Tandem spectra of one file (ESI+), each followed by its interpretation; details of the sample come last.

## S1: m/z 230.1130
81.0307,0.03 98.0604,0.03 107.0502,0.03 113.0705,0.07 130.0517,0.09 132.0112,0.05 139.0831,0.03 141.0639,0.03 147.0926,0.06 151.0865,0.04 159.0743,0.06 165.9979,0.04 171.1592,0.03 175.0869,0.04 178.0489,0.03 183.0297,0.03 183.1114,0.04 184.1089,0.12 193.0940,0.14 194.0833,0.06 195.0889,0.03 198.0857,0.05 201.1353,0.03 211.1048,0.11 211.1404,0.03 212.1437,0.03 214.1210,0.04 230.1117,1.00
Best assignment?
Tentative composition C9H16N3O4+. The call may need more than this one scan. RT 0.5 min.

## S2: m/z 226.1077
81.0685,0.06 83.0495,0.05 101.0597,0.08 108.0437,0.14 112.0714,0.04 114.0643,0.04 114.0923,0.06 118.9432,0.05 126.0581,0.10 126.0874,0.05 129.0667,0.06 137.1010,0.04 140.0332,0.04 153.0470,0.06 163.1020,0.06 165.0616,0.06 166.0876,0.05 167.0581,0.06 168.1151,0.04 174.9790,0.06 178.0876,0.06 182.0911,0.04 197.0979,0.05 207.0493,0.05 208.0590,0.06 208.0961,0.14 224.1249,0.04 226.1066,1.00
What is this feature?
Tentative composition C11H16NO4+. RT 0.5 min.

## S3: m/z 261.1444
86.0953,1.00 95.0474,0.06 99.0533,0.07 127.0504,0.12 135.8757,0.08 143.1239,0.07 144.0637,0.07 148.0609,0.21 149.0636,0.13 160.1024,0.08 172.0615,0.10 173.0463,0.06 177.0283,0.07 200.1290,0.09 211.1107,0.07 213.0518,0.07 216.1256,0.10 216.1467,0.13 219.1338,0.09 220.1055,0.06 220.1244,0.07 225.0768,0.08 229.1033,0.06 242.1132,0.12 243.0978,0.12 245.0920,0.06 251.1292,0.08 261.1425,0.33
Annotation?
Tentative composition C11H21N2O5+. A better scan would help confirm this. RT 0.5 min.

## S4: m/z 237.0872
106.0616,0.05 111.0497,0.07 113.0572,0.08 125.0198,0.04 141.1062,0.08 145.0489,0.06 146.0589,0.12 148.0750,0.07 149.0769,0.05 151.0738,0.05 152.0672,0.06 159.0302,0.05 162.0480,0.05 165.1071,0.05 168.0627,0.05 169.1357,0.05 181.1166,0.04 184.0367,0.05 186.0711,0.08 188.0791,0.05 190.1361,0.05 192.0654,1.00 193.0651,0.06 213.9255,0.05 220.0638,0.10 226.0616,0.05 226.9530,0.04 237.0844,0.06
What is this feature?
Tentative composition C11H13N2O4+. (p = 0.87). RT 0.6 min.
Peak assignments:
- 145.0489: C6H9O4+
- 146.0589: C9H8NO+
- 148.0750: C9H10NO+
- 192.0654: C10H10NO3+
- 237.0844: C11H13N2O4+ (precursor)

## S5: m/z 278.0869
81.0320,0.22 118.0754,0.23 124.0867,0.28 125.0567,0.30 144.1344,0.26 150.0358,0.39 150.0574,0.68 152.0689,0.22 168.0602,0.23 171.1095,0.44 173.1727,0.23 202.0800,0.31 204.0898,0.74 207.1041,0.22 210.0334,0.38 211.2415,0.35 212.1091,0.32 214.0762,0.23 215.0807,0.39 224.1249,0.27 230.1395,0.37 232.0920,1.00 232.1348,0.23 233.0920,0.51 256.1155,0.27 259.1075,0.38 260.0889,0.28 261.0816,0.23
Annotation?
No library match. No confident formula. By mass alone: 124.0867 C6H10N3+. RT 0.6 min.

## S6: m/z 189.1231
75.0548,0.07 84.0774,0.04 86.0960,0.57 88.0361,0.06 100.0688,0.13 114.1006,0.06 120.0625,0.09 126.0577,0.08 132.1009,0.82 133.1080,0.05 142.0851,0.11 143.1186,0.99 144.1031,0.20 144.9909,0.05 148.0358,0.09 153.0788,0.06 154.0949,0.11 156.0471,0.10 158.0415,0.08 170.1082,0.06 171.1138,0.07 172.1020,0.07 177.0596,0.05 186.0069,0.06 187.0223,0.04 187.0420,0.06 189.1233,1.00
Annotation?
Ion C8H17N2O3+, likely [M+H]+ of C8H16N2O3; structure open. Likely class: Carboxylic acids and derivatives. A better scan would help confirm this. (p = 0.93). RT 0.8 min.
Peak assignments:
- 75.0548: C2H7N2O+
- 86.0960: C5H12N+
- 132.1009: C6H14NO2+
- 142.0851: C7H12NO2+
- 143.1186: C7H15N2O+
- 189.1233: C8H17N2O3+ (precursor)
Possible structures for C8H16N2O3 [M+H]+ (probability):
- Gly-Ile, CCC(C)C(NC(=O)CN)C(=O)O: 15%
- something else: 85%

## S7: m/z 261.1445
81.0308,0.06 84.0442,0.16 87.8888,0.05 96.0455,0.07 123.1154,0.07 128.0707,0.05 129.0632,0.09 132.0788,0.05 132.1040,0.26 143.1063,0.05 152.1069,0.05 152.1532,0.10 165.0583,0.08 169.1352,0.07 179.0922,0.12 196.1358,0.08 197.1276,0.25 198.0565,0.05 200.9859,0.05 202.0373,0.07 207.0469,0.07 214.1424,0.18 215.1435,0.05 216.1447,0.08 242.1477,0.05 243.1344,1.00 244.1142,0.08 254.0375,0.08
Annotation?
Tentatively gamma-Glutamylleucine, CC(C)CC(NC(=O)CCC(N)C(=O)O)C(=O)O or a related isomer (C11H20N2O5, [M+H]+). (p = 0.58). RT 0.9 min.
Peak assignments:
- 84.0442: C4H6NO+
- 128.0707: C6H10NO2+
- 143.1063: C8H15O2+
- 152.1069: C9H14NO+
- 197.1276: C10H17N2O2+
- 243.1344: C11H19N2O4+
Possible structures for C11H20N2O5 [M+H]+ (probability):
- gamma-Glutamylleucine, CC(C)CC(NC(=O)CCC(N)C(=O)O)C(=O)O: 43%
- something else: 57%

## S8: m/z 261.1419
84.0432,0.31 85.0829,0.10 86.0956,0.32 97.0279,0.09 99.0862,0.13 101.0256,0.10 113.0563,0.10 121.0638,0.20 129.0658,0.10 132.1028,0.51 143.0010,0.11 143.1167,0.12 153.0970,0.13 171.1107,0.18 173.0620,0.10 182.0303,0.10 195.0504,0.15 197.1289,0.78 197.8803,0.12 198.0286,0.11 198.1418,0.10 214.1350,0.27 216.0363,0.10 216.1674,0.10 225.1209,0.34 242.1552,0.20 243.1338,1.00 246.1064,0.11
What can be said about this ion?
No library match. No confident formula. Losses from the precursor: 2 H2O to 225.1209. RT 0.9 min.

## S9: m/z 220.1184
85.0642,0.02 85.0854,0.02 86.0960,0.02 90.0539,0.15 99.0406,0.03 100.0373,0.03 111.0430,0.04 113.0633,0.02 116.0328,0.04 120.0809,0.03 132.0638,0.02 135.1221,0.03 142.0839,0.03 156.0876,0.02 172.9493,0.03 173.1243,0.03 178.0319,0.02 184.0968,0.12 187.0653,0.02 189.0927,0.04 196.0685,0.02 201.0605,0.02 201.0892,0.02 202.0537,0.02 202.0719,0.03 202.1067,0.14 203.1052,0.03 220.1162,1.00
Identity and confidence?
[M+H]+ of C9H17NO5; best candidate, uncertain: pantothenic acid, CC(C)(CO)C(O)C(=O)NCCC(=O)O. RT 0.9 min.

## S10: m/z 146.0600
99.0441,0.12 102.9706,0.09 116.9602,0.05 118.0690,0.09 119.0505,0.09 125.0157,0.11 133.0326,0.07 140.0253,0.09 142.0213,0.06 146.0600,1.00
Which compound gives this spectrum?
Tentative composition C9H8NO+. RT 0.9 min.

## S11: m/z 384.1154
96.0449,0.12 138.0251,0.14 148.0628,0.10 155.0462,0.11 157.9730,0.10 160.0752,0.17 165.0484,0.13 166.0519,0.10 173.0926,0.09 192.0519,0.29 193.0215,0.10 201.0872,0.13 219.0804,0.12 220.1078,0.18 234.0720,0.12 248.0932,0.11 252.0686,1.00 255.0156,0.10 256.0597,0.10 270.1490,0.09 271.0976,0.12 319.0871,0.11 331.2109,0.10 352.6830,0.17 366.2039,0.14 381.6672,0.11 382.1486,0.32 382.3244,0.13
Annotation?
Tentative composition C14H18N5O8+. A better scan would help confirm this. RT 1.1 min.

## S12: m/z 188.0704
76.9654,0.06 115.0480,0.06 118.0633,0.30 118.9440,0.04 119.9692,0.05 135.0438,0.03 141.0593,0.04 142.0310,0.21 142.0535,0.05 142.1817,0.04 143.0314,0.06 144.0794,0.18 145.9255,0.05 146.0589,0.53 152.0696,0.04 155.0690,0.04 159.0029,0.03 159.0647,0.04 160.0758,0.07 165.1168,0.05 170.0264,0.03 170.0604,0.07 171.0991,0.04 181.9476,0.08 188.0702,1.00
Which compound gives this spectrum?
The ion is C11H10NO2+. RT 1.3 min.

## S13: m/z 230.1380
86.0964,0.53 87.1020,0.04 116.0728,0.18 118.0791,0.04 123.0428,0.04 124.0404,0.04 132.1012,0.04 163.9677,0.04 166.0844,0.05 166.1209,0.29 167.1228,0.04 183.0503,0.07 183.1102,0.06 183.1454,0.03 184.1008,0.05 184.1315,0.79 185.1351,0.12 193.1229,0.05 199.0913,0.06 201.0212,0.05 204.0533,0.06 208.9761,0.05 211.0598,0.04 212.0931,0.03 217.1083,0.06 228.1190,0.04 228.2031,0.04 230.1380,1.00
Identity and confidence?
The ion is C11H20NO4+. A better scan would help confirm this. RT 1.4 min.

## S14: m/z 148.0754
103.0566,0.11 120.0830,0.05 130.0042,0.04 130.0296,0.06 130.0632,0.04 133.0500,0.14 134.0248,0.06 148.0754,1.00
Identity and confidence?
The ion is C9H10NO+. A better scan would help confirm this. RT 1.5 min.

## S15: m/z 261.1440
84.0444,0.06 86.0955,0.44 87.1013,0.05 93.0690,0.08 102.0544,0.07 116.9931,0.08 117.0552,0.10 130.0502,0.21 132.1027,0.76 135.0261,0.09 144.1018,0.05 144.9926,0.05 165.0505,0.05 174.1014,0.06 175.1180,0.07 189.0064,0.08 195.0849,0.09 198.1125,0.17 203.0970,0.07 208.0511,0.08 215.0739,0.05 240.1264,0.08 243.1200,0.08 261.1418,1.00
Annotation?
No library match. No confident formula. By mass alone: 144.1018 C7H14NO2+, 130.0502 C5H8NO3+, 102.0544 C4H8NO2+, 84.0444 C4H6NO+. RT 1.7 min.

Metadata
Organism: Homo sapiens
MS platform: maXis
Study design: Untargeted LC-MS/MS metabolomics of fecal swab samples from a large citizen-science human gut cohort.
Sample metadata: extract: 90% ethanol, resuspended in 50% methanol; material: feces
Title: AmericanGut3K dataset
Accession: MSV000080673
